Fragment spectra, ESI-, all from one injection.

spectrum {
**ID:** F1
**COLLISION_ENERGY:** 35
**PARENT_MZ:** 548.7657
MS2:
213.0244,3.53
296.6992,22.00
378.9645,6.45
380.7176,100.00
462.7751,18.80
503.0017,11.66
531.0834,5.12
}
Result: Likely inorganic or metal-containing ion. (p = 0.65). Observed at 11.7 min.

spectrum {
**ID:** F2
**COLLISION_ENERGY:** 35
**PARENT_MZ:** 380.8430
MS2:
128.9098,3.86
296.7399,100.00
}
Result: Likely inorganic or metal-containing ion. (p = 0.65). Observed at 11.7 min.

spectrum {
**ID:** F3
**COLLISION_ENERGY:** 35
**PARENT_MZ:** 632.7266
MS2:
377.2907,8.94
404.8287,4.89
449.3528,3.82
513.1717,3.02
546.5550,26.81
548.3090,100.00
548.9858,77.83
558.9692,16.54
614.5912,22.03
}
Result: Likely inorganic or metal-containing ion. (p = 0.65). Observed at 11.7 min.

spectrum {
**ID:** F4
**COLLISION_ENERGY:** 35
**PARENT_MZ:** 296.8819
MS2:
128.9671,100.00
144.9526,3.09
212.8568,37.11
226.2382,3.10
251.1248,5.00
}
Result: Likely inorganic or metal-containing ion. (p = 0.65). Observed at 11.7 min.

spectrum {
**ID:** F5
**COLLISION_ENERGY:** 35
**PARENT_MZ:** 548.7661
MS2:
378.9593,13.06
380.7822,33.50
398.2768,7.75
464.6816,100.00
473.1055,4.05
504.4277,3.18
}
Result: Likely inorganic or metal-containing ion. (p = 0.65). Observed at 11.7 min.

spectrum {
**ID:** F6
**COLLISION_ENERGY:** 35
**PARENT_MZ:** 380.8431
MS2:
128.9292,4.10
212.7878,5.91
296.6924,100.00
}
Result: Likely inorganic or metal-containing ion. (p = 0.65). Observed at 11.7 min.

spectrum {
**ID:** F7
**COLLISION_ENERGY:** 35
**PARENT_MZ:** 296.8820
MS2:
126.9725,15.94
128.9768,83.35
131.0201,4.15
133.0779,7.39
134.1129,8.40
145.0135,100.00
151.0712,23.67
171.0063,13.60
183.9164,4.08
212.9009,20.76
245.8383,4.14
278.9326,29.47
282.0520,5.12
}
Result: Likely inorganic or metal-containing ion. This scan alone may not settle the call. (p = 0.78). Observed at 11.8 min.

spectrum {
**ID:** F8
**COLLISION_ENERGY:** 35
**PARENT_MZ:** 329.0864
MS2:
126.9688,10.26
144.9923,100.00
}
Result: Ranked ion formulas (unconfirmed): C13H12F3N4O3-, score 0.18. Observed at 11.9 min.

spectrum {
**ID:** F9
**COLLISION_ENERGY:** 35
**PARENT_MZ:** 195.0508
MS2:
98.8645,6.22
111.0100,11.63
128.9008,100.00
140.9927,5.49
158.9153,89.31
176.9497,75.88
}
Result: Ion formula probably C6H11O7-. Some main peaks are unassigned, so the spectrum may be mixed. Observed at 11.9 min.

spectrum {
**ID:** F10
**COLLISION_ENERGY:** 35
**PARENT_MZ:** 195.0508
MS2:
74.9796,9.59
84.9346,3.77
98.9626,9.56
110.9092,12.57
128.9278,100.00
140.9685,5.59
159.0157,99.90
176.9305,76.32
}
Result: Ion formula probably C6H11O7-. This scan alone may not settle the call. Some main peaks are unassigned, so the spectrum may be mixed. The spectrum may be mixed. Observed at 11.9 min.

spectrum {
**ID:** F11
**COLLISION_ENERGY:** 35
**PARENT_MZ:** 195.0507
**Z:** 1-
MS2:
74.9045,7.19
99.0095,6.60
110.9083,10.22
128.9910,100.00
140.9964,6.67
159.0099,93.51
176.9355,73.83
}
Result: Ion formula probably C6H11O7-. This scan alone may not settle the call. Some main peaks are unassigned, so the spectrum may be mixed. Observed at 11.9 min.

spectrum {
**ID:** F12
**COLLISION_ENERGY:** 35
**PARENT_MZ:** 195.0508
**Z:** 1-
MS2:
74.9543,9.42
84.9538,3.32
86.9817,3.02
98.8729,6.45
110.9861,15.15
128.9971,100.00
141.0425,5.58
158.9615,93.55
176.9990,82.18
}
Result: Ion formula probably C6H11O7-. Some main peaks are unassigned, so the spectrum may be mixed. The spectrum may be mixed. Observed at 11.9 min.

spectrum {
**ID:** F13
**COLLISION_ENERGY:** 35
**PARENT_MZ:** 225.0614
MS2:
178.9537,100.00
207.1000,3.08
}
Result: Ion formula C7H13O8-; adduct and structure open. This scan alone may not settle the call. Some main peaks are unassigned, so the spectrum may be mixed. The spectrum may be mixed. Observed at 12.0 min.

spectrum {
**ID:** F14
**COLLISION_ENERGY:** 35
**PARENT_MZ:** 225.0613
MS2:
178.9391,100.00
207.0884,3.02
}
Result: Ion formula probably C7H13O8-. Some main peaks are unassigned, so the spectrum may be mixed. Observed at 12.0 min.

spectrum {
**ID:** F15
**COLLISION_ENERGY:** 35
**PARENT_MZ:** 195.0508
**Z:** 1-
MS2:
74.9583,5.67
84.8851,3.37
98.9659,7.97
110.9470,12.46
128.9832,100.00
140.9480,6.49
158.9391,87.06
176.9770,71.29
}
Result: Ion formula probably C6H11O7-. Some main peaks are unassigned, so the spectrum may be mixed. The spectrum may be mixed. Observed at 12.0 min.

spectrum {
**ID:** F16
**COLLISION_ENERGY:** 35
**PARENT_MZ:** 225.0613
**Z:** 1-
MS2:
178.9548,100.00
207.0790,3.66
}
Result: Ion formula C7H13O8-; adduct and structure open. This scan alone may not settle the call. Some main peaks are unassigned, so the spectrum may be mixed. Observed at 12.1 min.

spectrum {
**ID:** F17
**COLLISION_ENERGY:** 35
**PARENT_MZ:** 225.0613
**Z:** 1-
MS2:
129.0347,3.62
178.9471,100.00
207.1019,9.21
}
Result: Ion formula probably C7H13O8-. Some main peaks are unassigned, so the spectrum may be mixed. Observed at 12.1 min.

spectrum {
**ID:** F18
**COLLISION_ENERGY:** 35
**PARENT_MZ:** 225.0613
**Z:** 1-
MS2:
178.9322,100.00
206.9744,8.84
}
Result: Ion formula probably C7H13O8-. Some main peaks are unassigned, so the spectrum may be mixed. Observed at 12.2 min.

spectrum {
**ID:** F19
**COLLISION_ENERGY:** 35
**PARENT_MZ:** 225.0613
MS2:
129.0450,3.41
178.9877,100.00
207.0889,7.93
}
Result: Ion formula probably C7H13O8-. Some main peaks are unassigned, so the spectrum may be mixed. Observed at 12.2 min.

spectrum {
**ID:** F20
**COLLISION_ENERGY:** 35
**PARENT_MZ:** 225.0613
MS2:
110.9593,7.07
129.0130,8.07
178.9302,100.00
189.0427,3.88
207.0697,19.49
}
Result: Ion formula probably C7H13O8-. This scan alone may not settle the call. Some main peaks are unassigned, so the spectrum may be mixed. Observed at 12.2 min.

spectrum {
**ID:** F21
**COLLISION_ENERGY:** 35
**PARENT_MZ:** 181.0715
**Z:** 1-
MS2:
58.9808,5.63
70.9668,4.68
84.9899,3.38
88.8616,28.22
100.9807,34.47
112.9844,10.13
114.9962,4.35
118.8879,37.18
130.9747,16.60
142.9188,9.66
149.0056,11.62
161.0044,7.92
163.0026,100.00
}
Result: Ion formula probably C6H13O6-. Some main peaks are unassigned, so the spectrum may be mixed. Observed at 12.2 min.

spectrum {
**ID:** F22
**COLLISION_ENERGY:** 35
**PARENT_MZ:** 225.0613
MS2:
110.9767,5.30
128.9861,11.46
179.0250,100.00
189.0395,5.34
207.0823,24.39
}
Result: Ion formula probably C7H13O8-. Some main peaks are unassigned, so the spectrum may be mixed. Observed at 12.2 min.

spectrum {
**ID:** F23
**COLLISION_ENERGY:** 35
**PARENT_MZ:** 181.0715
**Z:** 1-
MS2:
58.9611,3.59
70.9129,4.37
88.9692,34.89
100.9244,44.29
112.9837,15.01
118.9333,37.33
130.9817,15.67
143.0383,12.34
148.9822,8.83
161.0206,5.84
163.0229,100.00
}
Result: Ion formula probably C6H13O6-. This scan alone may not settle the call. Some main peaks are unassigned, so the spectrum may be mixed. Observed at 12.2 min.

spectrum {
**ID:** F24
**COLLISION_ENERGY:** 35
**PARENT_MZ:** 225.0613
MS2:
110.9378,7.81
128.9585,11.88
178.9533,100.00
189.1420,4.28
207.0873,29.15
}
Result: Ion formula probably C7H13O8-. Some main peaks are unassigned, so the spectrum may be mixed. Observed at 12.3 min.

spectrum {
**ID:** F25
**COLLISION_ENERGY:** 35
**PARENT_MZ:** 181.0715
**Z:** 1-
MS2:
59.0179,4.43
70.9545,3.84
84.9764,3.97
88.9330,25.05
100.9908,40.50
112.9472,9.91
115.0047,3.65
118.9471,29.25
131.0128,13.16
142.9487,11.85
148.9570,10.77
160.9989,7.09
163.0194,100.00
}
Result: Ion formula probably C6H13O6-. Some main peaks are unassigned, so the spectrum may be mixed. Observed at 12.3 min.

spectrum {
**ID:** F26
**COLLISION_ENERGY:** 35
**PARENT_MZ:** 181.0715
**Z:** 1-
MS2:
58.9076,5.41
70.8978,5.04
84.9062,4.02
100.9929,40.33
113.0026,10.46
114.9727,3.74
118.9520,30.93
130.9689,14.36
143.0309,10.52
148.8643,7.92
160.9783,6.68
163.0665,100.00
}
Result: Ion formula probably C6H13O6-. Some main peaks are unassigned, so the spectrum may be mixed. Observed at 12.4 min.

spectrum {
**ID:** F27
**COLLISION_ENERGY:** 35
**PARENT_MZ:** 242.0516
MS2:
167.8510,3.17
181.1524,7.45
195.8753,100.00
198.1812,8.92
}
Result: Likely inorganic or metal-containing ion. (p = 0.65). Observed at 12.6 min.

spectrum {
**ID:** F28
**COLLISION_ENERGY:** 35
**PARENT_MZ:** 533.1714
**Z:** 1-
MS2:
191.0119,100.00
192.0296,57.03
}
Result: Ion formula probably C19H33O17-. This scan alone may not settle the call. Some main peaks are unassigned, so the spectrum may be mixed. Observed at 13.3 min.

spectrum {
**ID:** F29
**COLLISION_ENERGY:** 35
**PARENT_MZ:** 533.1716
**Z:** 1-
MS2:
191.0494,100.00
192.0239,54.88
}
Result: Ion formula probably C19H33O17-. This scan alone may not settle the call. (p = 0.83). Observed at 13.5 min.
Chance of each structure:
  Glycan 3-Fucosyllactose, CC1OC(OC2C(O)C(O)OC(CO)C2OC2OC(CO)C(O)C(O)C2O)C(O)C(O)C1O as [M+HCOO]- (0.03)
  OCC(O)C1OC(O)C(O)C(OC2OC(CO)C(OC3OC(CO)C(O)C(O)C3O)C(O)C2O)C1O as [M-H]- (0.03)
  OCC(O)C1OC(OCC2OC(OC3C(O)OC(CO)C(O)C3O)C(O)C(O)C2O)C(O)C(O)C1O as [M-H]- (0.03)
  OCC(O)C1OC(OCC2OC(O)C(O)C(O)C2O)C(O)C(O)C1OC1OC(CO)C(O)C(O)C1O as [M-H]- (0.03)
  something else (0.88)

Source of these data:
Listed for the study as a whole: Petroselinum crispum, blank sample
Acquired on: LTQ-FT (Thermo Fisher Scientific)
Sample: cultivar: Paramount; organism: Petroselinum crispum; tissue: shoot; treatment: cultivation shelf grown
Study: LC-MS analysis of parsley
Accession: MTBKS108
